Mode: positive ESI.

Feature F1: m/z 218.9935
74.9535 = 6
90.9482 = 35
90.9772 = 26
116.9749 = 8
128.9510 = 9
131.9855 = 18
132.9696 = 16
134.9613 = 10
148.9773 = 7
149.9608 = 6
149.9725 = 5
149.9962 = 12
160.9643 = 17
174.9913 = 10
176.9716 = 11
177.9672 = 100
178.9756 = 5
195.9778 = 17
Reads as inorganic or metal-containing ion. tR 7 s.

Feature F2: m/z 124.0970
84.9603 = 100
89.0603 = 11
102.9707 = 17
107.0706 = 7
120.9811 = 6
Composition C4H14NO3+; not identified further. Some main peaks are unassigned, so the spectrum may be mixed. tR 19 s.

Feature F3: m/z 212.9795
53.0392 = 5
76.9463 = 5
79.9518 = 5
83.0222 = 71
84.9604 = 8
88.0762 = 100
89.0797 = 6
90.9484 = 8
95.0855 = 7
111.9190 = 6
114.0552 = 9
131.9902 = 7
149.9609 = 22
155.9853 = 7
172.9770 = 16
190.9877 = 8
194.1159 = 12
Not annotated. tR 123 s.

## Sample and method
Instrument: Q Exactive
Study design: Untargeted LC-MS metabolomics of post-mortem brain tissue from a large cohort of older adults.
Sample: run type: blank
Project: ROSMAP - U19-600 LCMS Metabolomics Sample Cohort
Tags: brain
